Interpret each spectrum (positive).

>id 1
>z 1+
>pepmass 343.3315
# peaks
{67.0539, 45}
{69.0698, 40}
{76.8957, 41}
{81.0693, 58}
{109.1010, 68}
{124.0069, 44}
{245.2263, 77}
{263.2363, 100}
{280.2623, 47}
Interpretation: Tentative composition C20H43N2O2+. This scan alone may not settle the call. Some main peaks are unassigned, so the spectrum may be mixed. It comes off at 5.4 min. CE 30.

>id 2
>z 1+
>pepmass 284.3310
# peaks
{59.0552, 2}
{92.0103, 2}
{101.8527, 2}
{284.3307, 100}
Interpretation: Tentative composition C19H42N+. It comes off at 5.5 min. CE 30.

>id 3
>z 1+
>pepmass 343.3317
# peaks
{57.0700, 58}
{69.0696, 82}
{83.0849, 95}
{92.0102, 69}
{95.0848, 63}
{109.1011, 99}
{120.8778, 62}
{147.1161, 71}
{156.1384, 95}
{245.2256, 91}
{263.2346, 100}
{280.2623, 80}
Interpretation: Tentative composition C20H43N2O2+. This scan alone may not settle the call. (p = 0.86). It comes off at 5.5 min. CE 30.
Fragment ions: 57.0700 = C4H9+; 69.0696 = C5H9+; 83.0849 = C6H11+; 95.0848 = C7H11+; 109.1011 = C8H13+; 147.1161 = C11H15+; 156.1384 = C9H18NO+; 280.2623 = C18H34NO+

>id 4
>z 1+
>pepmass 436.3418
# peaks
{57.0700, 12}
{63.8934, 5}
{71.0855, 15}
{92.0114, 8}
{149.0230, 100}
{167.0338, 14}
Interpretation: C26H46NO4+; most likely C26H42O4 as [M+NH4]+. No structure assigned. Likely class: Benzene and substituted derivatives. (p = 0.92). It comes off at 5.6 min. CE 30.
Fragment ions: 57.0700 = C4H9+; 71.0855 = C5H11+; 149.0230 = C8H5O3+; 167.0338 = C8H7O4+
Candidates for C26H42O4 [M+NH4]+, with the chance of each: Dinonyl phthalate, CCCCCCCCCOC(=O)c1ccccc1C(=O)OCCCCCCCCC (11%); Octyl decyl phthalate, CCCCCCCCCCOC(=O)c1ccccc1C(=O)OCCCCCCCC (5%); 1-O-heptyl 2-O-undecyl benzene-1,2-dicarboxylate, CCCCCCCCCCCOC(=O)c1ccccc1C(=O)OCCCCCCC (4%); bis(2-ethylheptyl) benzene-1,2-dicarboxylate, CCCCCC(CC)COC(=O)c1ccccc1C(=O)OCC(CC)CCCCC (3%); something else (77%)

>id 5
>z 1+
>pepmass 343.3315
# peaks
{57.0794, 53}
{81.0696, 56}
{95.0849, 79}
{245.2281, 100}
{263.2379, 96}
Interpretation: Tentative composition C20H43N2O2+. Some main peaks are unassigned, so the spectrum may be mixed. It comes off at 5.6 min. CE 30.

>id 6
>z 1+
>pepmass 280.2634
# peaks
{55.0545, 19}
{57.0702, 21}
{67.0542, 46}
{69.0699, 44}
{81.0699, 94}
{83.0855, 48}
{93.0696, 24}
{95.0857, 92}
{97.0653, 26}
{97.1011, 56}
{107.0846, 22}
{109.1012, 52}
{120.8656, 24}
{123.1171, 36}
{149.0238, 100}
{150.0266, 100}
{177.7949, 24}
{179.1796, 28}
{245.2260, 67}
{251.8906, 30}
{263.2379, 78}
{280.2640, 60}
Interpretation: The ion is C18H34NO+. (p = 0.97). It comes off at 5.7 min. CE 30.
Fragment ions: 55.0545 = C4H7+; 57.0702 = C4H9+; 67.0542 = C5H7+; 69.0699 = C5H9+; 81.0699 = C6H9+; 83.0855 = C6H11+; 93.0696 = C7H9+; 95.0857 = C7H11+; 97.0653 = C6H9O+; 97.1011 = C7H13+; 107.0846 = C8H11+; 109.1012 = C8H13+; 123.1171 = C9H15+; 179.1796 = C13H23+; 245.2260 = C18H29+; 280.2640 = precursor

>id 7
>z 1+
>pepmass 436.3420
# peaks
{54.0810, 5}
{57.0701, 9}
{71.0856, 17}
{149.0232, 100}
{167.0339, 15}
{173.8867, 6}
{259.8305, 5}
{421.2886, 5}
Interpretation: C26H46NO4+; most likely C26H42O4 as [M+NH4]+. No structure assigned. Likely class: Benzene and substituted derivatives. (p = 0.92). It comes off at 5.7 min. CE 30.
Fragment ions: 57.0701 = C4H9+; 71.0856 = C5H11+; 149.0232 = C8H5O3+; 167.0339 = C8H7O4+
Candidates for C26H42O4 [M+NH4]+, with the chance of each: Dinonyl phthalate, CCCCCCCCCOC(=O)c1ccccc1C(=O)OCCCCCCCCC (11%); Octyl decyl phthalate, CCCCCCCCCCOC(=O)c1ccccc1C(=O)OCCCCCCCC (5%); 1-O-heptyl 2-O-undecyl benzene-1,2-dicarboxylate, CCCCCCCCCCCOC(=O)c1ccccc1C(=O)OCCCCCCC (4%); bis(2-ethylheptyl) benzene-1,2-dicarboxylate, CCCCCC(CC)COC(=O)c1ccccc1C(=O)OCC(CC)CCCCC (3%); something else (77%)

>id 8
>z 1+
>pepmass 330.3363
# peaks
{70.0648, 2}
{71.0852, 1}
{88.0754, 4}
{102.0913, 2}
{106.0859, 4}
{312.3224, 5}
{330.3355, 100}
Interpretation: The ion is C20H44NO2+. Likely class: Fatty Acyls. (p = 1.00). It comes off at 5.8 min. CE 30.
Fragment ions: 71.0852 = C5H11+; 330.3355 = precursor

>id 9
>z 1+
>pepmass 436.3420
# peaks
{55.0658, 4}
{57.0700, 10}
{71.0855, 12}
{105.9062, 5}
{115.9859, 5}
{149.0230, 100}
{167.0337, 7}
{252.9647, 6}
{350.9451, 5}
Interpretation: C26H46NO4+; most likely C26H42O4 as [M+NH4]+. No structure assigned. Likely class: Benzene and substituted derivatives. (p = 0.91). It comes off at 5.8 min. CE 30.
Fragment ions: 57.0700 = C4H9+; 71.0855 = C5H11+; 149.0230 = C8H5O3+; 167.0337 = C8H7O4+
Candidates for C26H42O4 [M+NH4]+, with the chance of each: Dinonyl phthalate, CCCCCCCCCOC(=O)c1ccccc1C(=O)OCCCCCCCCC (11%); Octyl decyl phthalate, CCCCCCCCCCOC(=O)c1ccccc1C(=O)OCCCCCCCC (5%); 1-O-heptyl 2-O-undecyl benzene-1,2-dicarboxylate, CCCCCCCCCCCOC(=O)c1ccccc1C(=O)OCCCCCCC (4%); bis(2-ethylheptyl) benzene-1,2-dicarboxylate, CCCCCC(CC)COC(=O)c1ccccc1C(=O)OCC(CC)CCCCC (3%); something else (77%)

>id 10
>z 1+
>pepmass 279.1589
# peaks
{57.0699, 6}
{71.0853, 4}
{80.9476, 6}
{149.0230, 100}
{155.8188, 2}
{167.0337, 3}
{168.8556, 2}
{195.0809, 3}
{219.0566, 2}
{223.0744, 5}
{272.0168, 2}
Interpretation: C16H23O4+; most likely C16H22O4 as [M+H]+. No structure assigned. Likely class: Benzene and substituted derivatives. (p = 0.97). It comes off at 5.9 min. CE 30.
Fragment ions: 57.0699 = C4H9+; 71.0853 = C5H11+; 149.0230 = C8H5O3+
Candidates for C16H22O4 [M+H]+, with the chance of each: Dibutyl phthalate, CCCCOC(=O)c1ccccc1C(=O)OCCCC (30%); Diisobutyl phthalate, CC(C)COC(=O)c1ccccc1C(=O)OCC(C)C (17%); something else (53%)

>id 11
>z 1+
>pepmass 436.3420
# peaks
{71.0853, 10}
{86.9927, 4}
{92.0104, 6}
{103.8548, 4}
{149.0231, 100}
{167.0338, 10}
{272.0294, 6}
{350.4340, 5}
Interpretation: C26H46NO4+; most likely C26H42O4 as [M+NH4]+. No structure assigned. Likely class: Benzene and substituted derivatives. (p = 0.92). It comes off at 5.9 min. CE 30.
Fragment ions: 71.0853 = C5H11+; 149.0231 = C8H5O3+; 167.0338 = C8H7O4+
Candidates for C26H42O4 [M+NH4]+, with the chance of each: Dinonyl phthalate, CCCCCCCCCOC(=O)c1ccccc1C(=O)OCCCCCCCCC (11%); Octyl decyl phthalate, CCCCCCCCCCOC(=O)c1ccccc1C(=O)OCCCCCCCC (5%); 1-O-heptyl 2-O-undecyl benzene-1,2-dicarboxylate, CCCCCCCCCCCOC(=O)c1ccccc1C(=O)OCCCCCCC (4%); bis(2-ethylheptyl) benzene-1,2-dicarboxylate, CCCCCC(CC)COC(=O)c1ccccc1C(=O)OCC(CC)CCCCC (3%); something else (77%)

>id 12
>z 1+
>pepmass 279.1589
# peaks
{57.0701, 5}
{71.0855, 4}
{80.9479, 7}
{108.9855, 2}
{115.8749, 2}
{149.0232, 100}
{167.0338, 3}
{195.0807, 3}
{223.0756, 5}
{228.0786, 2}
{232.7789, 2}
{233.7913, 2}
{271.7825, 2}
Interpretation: C16H23O4+; most likely C16H22O4 as [M+H]+. No structure assigned. Likely class: Benzene and substituted derivatives. (p = 0.97). It comes off at 6.0 min. CE 30.
Fragment ions: 57.0701 = C4H9+; 149.0232 = C8H5O3+
Candidates for C16H22O4 [M+H]+, with the chance of each: Dibutyl phthalate, CCCCOC(=O)c1ccccc1C(=O)OCCCC (30%); Diisobutyl phthalate, CC(C)COC(=O)c1ccccc1C(=O)OCC(C)C (17%); something else (53%)

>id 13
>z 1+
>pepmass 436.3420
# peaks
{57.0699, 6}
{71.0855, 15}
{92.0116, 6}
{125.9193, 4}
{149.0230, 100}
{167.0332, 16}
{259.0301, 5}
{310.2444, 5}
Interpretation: C26H46NO4+; most likely C26H42O4 as [M+NH4]+. No structure assigned. Likely class: Benzene and substituted derivatives. (p = 0.92). It comes off at 6.0 min. CE 30.
Fragment ions: 57.0699 = C4H9+; 71.0855 = C5H11+; 149.0230 = C8H5O3+; 167.0332 = C8H7O4+
Candidates for C26H42O4 [M+NH4]+, with the chance of each: Dinonyl phthalate, CCCCCCCCCOC(=O)c1ccccc1C(=O)OCCCCCCCCC (11%); Octyl decyl phthalate, CCCCCCCCCCOC(=O)c1ccccc1C(=O)OCCCCCCCC (5%); 1-O-heptyl 2-O-undecyl benzene-1,2-dicarboxylate, CCCCCCCCCCCOC(=O)c1ccccc1C(=O)OCCCCCCC (4%); bis(2-ethylheptyl) benzene-1,2-dicarboxylate, CCCCCC(CC)COC(=O)c1ccccc1C(=O)OCC(CC)CCCCC (3%); something else (77%)

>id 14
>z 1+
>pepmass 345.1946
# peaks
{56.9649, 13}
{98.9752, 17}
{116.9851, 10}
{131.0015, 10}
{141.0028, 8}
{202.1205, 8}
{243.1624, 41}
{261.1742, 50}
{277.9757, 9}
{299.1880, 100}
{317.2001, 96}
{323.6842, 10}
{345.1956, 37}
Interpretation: Reads as calcium adduct ion (CaC16H33O5+). (p = 0.69). It comes off at 6.1 min. CE 30.

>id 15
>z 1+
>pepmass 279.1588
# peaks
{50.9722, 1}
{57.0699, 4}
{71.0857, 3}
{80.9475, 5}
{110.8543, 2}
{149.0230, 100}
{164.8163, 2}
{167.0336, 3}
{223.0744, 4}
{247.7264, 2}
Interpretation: C16H23O4+; most likely C16H22O4 as [M+H]+. No structure assigned. Likely class: Benzene and substituted derivatives. (p = 0.98). It comes off at 6.1 min. CE 30.
Fragment ions: 149.0230 = C8H5O3+
Candidates for C16H22O4 [M+H]+, with the chance of each: Dibutyl phthalate, CCCCOC(=O)c1ccccc1C(=O)OCCCC (30%); Diisobutyl phthalate, CC(C)COC(=O)c1ccccc1C(=O)OCC(C)C (17%); something else (53%)

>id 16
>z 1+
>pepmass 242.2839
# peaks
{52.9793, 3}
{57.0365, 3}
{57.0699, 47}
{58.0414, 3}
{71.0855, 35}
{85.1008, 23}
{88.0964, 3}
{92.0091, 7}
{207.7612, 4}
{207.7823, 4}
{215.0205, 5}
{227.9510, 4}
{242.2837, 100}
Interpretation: The ion is C16H36N+. Likely class: Organonitrogen compounds. This scan alone may not settle the call. (p = 0.98). It comes off at 6.2 min. CE 30.
Fragment ions: 57.0699 = C4H9+; 71.0855 = C5H11+; 85.1008 = C6H13+; 242.2837 = precursor

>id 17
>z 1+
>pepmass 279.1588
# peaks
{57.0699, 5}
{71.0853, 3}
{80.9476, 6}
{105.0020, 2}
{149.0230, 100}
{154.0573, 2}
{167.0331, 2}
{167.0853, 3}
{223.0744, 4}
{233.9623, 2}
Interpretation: C16H23O4+; most likely C16H22O4 as [M+H]+. No structure assigned. Likely class: Benzene and substituted derivatives. (p = 0.98). It comes off at 6.2 min. CE 30.
Fragment ions: 57.0699 = C4H9+; 149.0230 = C8H5O3+
Candidates for C16H22O4 [M+H]+, with the chance of each: Dibutyl phthalate, CCCCOC(=O)c1ccccc1C(=O)OCCCC (30%); Diisobutyl phthalate, CC(C)COC(=O)c1ccccc1C(=O)OCC(C)C (17%); something else (53%)

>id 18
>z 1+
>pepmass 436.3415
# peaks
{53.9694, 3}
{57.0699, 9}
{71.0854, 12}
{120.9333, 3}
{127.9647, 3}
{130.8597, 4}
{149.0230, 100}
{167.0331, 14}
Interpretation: C26H46NO4+; most likely C26H42O4 as [M+NH4]+. No structure assigned. Likely class: Benzene and substituted derivatives. (p = 0.93). It comes off at 6.2 min. CE 30.
Fragment ions: 57.0699 = C4H9+; 71.0854 = C5H11+; 149.0230 = C8H5O3+; 167.0331 = C8H7O4+
Candidates for C26H42O4 [M+NH4]+, with the chance of each: Dinonyl phthalate, CCCCCCCCCOC(=O)c1ccccc1C(=O)OCCCCCCCCC (11%); Octyl decyl phthalate, CCCCCCCCCCOC(=O)c1ccccc1C(=O)OCCCCCCCC (5%); 1-O-heptyl 2-O-undecyl benzene-1,2-dicarboxylate, CCCCCCCCCCCOC(=O)c1ccccc1C(=O)OCCCCCCC (4%); bis(2-ethylheptyl) benzene-1,2-dicarboxylate, CCCCCC(CC)COC(=O)c1ccccc1C(=O)OCC(CC)CCCCC (3%); something else (77%)

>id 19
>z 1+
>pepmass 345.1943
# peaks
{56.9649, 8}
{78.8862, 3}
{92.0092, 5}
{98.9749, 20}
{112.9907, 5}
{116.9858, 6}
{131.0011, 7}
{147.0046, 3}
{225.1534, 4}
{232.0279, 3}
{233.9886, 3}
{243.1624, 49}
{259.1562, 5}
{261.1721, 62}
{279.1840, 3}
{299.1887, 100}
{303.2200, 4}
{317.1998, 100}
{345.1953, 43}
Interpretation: Reads as calcium adduct ion (CaC16H33O5+). (p = 0.69). It comes off at 6.3 min. CE 30.

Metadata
Source: Mus musculus
Mass spectrometer: Thermo Q Exactive Orbitrap
Sample metadata: material: differentiated adipocytes (cultured cells); strain: 3T3-L1; genotype: wild type; dose: 100 uM; treatment: odd-chain fatty acid mix (FA 15:0, FA 17:0); time: 96 h
Title: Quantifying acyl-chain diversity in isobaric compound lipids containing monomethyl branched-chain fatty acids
